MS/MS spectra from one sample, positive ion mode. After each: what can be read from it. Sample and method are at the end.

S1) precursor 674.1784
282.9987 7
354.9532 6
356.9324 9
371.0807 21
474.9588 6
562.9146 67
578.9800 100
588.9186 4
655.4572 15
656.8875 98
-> Likely siloxane background ion. A better scan would help confirm this. Confidence 0.93. RT 14.9 min.

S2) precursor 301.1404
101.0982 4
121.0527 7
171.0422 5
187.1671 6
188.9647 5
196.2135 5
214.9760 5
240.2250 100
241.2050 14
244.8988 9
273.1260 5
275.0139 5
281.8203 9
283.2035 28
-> Tentative composition C16H22NaO4+. A better scan would help confirm this. RT 14.7 min.

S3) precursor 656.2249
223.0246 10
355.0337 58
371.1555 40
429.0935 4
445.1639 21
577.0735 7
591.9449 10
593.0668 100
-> Likely siloxane background ion. A better scan would help confirm this. Confidence 0.93. RT 14.2 min.

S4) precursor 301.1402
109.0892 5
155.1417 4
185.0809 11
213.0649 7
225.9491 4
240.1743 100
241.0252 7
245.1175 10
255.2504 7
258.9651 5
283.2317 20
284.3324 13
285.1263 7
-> The ion is C16H22NaO4+. Another ion of the same compound would help confirm this. RT 14.3 min.

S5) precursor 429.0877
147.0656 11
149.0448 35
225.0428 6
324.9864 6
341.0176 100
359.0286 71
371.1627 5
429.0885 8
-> Likely siloxane background ion. Confidence 0.95. RT 15.1 min.

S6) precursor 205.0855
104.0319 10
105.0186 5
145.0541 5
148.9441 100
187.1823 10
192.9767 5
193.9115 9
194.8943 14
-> Tentative composition C12H13O3+. A better scan would help confirm this. Much of the strong signal is not assigned to this ion. RT 14.2 min.

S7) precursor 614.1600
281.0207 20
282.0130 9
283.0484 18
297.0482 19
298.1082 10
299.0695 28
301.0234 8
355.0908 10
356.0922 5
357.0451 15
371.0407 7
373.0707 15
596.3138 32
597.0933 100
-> Likely siloxane background ion. A better scan would help confirm this. Confidence 0.93. RT 14.1 min.

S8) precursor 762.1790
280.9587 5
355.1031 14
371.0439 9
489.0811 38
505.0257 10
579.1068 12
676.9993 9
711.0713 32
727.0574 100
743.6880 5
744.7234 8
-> Likely siloxane background ion. A better scan would help confirm this. Confidence 0.93. RT 14.5 min.

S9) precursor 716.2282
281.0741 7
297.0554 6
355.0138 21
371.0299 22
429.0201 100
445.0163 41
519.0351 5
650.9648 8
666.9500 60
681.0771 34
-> Likely siloxane background ion. A better scan would help confirm this. Confidence 0.93. RT 15.1 min.

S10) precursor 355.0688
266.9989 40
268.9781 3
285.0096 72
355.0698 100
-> Likely siloxane background ion. Confidence 0.95. RT 14.2 min.

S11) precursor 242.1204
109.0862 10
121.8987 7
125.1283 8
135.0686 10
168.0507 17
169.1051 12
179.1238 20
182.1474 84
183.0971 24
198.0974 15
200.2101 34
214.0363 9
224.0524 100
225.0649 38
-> Tentative composition C12H20NO2S+. A better scan would help confirm this. Much of the strong signal is not assigned to this ion. RT 14.6 min.

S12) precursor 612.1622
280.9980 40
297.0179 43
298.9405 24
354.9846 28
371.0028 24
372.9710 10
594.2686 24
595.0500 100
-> Likely siloxane background ion. A better scan would help confirm this. Confidence 0.93. RT 14.2 min.

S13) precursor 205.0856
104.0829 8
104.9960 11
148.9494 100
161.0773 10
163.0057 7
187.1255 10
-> Tentative composition C12H13O3+. A better scan would help confirm this. Much of the strong signal is not assigned to this ion. RT 14.7 min.

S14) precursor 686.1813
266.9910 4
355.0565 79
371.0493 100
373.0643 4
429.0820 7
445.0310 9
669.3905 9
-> Likely siloxane background ion. A better scan would help confirm this. Confidence 0.93. RT 14.8 min.

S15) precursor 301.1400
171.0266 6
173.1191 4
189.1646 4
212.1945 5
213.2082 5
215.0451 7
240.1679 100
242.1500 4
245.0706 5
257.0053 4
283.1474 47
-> The ion is C16H22NaO4+. Another ion of the same compound would help confirm this. RT 15.1 min.

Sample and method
Mass spectrometer: LTQ Velos ETD
Method: LC-MS/MS lipidomics positive mode
Run type: blank
Project: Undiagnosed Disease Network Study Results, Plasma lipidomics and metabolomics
